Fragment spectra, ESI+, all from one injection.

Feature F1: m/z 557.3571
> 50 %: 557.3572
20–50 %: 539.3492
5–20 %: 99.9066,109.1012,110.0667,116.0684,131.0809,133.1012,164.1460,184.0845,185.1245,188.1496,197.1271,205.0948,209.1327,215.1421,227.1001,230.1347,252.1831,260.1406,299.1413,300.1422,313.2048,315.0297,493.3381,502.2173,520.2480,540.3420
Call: Losses from the precursor: CH2O2 + H2O to 493.3381. Low-mass fragments fit 133.1012 C10H13+, 131.0809 C5H11N2O2+, 109.1012 C8H13+. RT = 347 s

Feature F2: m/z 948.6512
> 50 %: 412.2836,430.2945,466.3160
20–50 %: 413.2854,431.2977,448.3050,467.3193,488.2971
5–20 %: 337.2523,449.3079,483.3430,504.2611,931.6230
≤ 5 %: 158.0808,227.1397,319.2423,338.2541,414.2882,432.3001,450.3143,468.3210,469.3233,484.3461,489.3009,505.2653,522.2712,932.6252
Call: Likely glycocholic acid, CC(CCC(=O)NCC(=O)O)C1CCC2C3C(O)CC4CC(O)CCC4(C)C3CC(O)C12C (C26H43NO6, [2M+NH4]+). Likely class: Steroids and steroid derivatives. Another ion of the same compound would help confirm this. RT = 386 s.
Peak formulas, by exact mass: m/z 337.2523 C24H33O+; m/z 412.2836 C26H38NO3+; m/z 430.2945 C26H40NO4+; m/z 448.3050 C26H42NO5+; m/z 466.3160 C26H44NO6+; m/z 931.6230 C52H87N2O12+ (NH3 lost)

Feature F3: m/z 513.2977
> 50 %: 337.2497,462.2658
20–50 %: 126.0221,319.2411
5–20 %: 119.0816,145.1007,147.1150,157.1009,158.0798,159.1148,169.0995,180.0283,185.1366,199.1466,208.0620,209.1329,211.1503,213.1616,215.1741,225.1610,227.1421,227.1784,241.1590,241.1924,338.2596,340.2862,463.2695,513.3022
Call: Low-mass fragments fit 157.1009 C12H13+, 145.1007 C11H13+. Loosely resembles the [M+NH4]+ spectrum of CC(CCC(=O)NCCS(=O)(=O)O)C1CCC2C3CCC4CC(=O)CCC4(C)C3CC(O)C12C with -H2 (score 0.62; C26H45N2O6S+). RT = 370 s

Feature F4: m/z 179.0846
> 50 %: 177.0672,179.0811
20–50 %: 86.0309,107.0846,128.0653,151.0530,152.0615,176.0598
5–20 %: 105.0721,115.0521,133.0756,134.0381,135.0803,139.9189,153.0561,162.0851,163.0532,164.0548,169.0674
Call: Ion formula probably C14H11+. The call may need more than this one scan. RT = 362 s

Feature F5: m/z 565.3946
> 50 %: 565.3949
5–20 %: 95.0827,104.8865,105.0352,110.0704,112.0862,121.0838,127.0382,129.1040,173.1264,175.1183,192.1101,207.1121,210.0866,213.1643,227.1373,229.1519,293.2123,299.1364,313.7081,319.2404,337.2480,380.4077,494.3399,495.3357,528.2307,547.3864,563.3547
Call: Tentatively Arg-CA, CC(CCC(=O)NC(CCCNC(=N)N)C(=O)O)C1CCC2C3C(O)CC4CC(O)CCC4(C)C3CC(O)C12C or a related isomer (C30H52N4O6, [M+H]+). This scan alone may not settle the call. RT = 344 s.
Peak formulas, by exact mass: m/z 110.0704 C5H8N3+; m/z 112.0862 C5H10N3+; m/z 127.0382 C6H7O3+; m/z 175.1183 C6H15N4O2+; m/z 207.1121 C11H15N2O2+; m/z 210.0866 C9H12N3O3+; m/z 213.1643 C16H21+; m/z 227.1373 C11H19N2O3+; m/z 293.2123 C18H29O3+; m/z 337.2480 C19H33N2O3+; m/z 494.3399 C30H44N3O3+ (H9NO3 lost); m/z 547.3864 C30H51N4O5+ (H2O lost); m/z 565.3949 C30H53N4O6+ precursor

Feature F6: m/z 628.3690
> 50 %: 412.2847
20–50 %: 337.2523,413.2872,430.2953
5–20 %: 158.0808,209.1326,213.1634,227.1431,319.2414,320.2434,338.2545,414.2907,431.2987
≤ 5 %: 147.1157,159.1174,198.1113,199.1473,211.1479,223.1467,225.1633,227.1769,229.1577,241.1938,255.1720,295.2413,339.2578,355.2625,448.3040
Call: Ion C32H54NO11+, likely [M+H]+ of C32H53NO11; structure open. RT = 356 s

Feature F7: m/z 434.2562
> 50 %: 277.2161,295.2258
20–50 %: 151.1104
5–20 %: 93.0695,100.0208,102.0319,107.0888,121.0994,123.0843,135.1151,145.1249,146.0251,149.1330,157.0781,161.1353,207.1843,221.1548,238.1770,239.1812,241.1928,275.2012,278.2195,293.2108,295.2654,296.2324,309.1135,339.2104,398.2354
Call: Low-mass fragments fit 149.1330 C11H17+, 93.0695 C7H9+. RT = 369 s

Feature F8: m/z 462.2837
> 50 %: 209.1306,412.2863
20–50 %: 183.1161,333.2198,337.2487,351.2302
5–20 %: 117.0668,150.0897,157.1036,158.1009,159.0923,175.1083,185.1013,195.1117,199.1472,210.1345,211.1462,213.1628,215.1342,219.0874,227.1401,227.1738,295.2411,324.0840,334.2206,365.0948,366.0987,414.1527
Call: Ion C26H40NO6+, likely [M+H]+ of C26H39NO6; structure open. RT = 344 s

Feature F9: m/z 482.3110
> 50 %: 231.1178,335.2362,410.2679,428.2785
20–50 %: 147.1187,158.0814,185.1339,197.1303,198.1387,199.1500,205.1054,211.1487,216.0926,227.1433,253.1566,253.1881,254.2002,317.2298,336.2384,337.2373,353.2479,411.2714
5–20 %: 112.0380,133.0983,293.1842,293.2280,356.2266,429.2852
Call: Ion formula probably C26H44NO7+. Another ion of the same compound would help confirm this. RT = 351 s.
Peak formulas, by exact mass: m/z 112.0380 C5H6NO2+; m/z 158.0814 C7H12NO3+; m/z 198.1387 C15H18+•; m/z 205.1054 C9H17O5+; m/z 211.1487 C16H19+; m/z 216.0926 C17H12+•; m/z 227.1433 C16H19O+; m/z 231.1178 C18H15+; m/z 253.1566 C18H21O+; m/z 317.2298 C17H33O5+ (C9H11NO2 lost); m/z 335.2362 C24H31O+ (C2H13NO6 lost); m/z 337.2373 C20H33O4+ (C6H11NO3 lost); m/z 353.2479 C24H33O2+ (C2H11NO5 lost); m/z 410.2679 C26H36NO3+ (H8O4 lost); m/z 428.2785 C26H38NO4+ (3 H2O lost); m/z 429.2852 C23H41O7+ (C3H3N lost)

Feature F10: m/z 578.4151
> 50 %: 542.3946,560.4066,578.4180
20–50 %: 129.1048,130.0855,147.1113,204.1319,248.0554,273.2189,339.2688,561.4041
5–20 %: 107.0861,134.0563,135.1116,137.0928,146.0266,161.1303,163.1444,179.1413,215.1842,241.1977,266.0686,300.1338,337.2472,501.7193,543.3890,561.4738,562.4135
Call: Tentatively CC(CCC(=O)NCC(=O)NC(CCCCN)C(=O)O)C1CCC2C3CCC4CC(O)CCC4(C)C3CC(O)C12C or a related isomer (C32H55N3O6, [M+H]+). Likely class: Steroids and steroid derivatives. RT = 373 s.
Peak formulas, by exact mass: m/z 107.0861 C8H11+; m/z 130.0855 C6H12NO2+; m/z 134.0563 C3H8N3O3+; m/z 135.1116 C5H15N2O2+; m/z 137.0928 C4H13N2O3+; m/z 163.1444 C7H19N2O2+; m/z 179.1413 C10H17N3+•; m/z 248.0554 C12H10NO5+; m/z 300.1338 C16H18N3O3+; m/z 337.2472 C19H33N2O3+; m/z 339.2688 C24H35O+; m/z 542.3946 C32H52N3O4+ (2 H2O lost); m/z 560.4066 C32H54N3O5+ (H2O lost); m/z 578.4180 C32H56N3O6+ precursor
Chance of each structure for C32H55N3O6 [M+H]+: CC(CCC(=O)NCC(=O)NC(CCCCN)C(=O)O)C1CCC2C3CCC4CC(O)CCC4(C)C3CC(O)C12C, p=30%; something else, p=70%

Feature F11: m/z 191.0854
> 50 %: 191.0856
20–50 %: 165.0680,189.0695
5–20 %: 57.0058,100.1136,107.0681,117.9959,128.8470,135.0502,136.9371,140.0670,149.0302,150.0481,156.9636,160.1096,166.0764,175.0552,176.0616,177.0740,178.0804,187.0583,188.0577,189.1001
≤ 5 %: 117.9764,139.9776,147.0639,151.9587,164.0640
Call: Ion formula probably C15H11+. RT = 359 s

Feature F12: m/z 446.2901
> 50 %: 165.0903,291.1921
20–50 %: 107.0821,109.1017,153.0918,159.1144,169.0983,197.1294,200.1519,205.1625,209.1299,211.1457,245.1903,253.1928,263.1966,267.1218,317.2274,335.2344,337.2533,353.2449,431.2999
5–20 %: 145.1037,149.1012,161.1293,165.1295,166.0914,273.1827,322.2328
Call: Ion formula probably C26H40NO5+. Some main peaks are unassigned, so the spectrum may be mixed. RT = 350 s

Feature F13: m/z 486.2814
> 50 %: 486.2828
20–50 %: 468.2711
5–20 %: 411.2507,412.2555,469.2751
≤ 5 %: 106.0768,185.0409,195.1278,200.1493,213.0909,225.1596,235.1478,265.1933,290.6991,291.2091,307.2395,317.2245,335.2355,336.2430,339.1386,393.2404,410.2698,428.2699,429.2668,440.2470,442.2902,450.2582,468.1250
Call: Ion formula probably C26H41NNaO6+. Likely class: Steroids and steroid derivatives. RT = 377 s.
Peak formulas, by exact mass: m/z 185.0409 C6H10NaO5+; m/z 213.0909 C14H13O2+; m/z 235.1478 C18H19+; m/z 410.2698 C26H36NO3+ (H5NaO3 lost); m/z 411.2507 C24H36NaO4+ (C2H5NO2 lost); m/z 442.2902 C25H41NNaO4+ (CO2 lost); m/z 468.2711 C26H39NNaO5+ (H2O lost); m/z 486.2828 C26H41NNaO6+ precursor

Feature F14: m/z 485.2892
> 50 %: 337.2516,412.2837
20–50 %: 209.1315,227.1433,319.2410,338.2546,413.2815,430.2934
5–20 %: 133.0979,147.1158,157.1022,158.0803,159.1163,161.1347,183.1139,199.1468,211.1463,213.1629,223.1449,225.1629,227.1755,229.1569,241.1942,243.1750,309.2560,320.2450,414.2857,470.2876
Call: Ion formula probably C27H42NaO6+. Another ion of the same compound would help confirm this. RT = 388 s.
Peak formulas, by exact mass: m/z 147.1158 C11H15+; m/z 159.1163 C12H15+; m/z 209.1315 C16H17+; m/z 213.1629 C16H21+; m/z 225.1629 C17H21+; m/z 227.1433 C16H19O+; m/z 241.1942 C18H25+; m/z 243.1750 C17H23O+; m/z 412.2837 C23H40O6+•

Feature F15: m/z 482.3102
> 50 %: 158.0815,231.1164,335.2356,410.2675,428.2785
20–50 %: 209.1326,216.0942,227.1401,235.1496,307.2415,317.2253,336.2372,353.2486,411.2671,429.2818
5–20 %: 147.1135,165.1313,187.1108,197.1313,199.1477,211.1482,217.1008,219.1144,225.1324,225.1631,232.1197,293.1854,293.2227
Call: Ion formula probably C26H44NO7+. Another ion of the same compound would help confirm this. RT = 350 s.
Peak formulas, by exact mass: m/z 158.0815 C7H12NO3+; m/z 187.1108 C13H15O+; m/z 197.1313 C15H17+; m/z 199.1477 C15H19+; m/z 209.1326 C16H17+; m/z 211.1482 C16H19+; m/z 216.0942 C17H12+•; m/z 217.1008 C17H13+; m/z 225.1324 C9H21O6+; m/z 225.1631 C17H21+; m/z 231.1164 C18H15+; m/z 307.2415 C23H31+ (C3H13NO7 lost); m/z 317.2253 C24H29+ (C2H15NO7 lost); m/z 335.2356 C24H31O+ (C2H13NO6 lost); m/z 353.2486 C24H33O2+ (C2H11NO5 lost); m/z 410.2675 C26H36NO3+ (H8O4 lost); m/z 428.2785 C26H38NO4+ (3 H2O lost)

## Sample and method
Organisms in the study include: Homo sapiens, Rattus norvegicus
Acquired on: maXis
Preparation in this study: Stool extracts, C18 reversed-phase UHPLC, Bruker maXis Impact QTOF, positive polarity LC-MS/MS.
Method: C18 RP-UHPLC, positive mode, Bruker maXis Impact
Material: stool
Study: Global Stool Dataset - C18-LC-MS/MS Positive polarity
Keywords: Stool
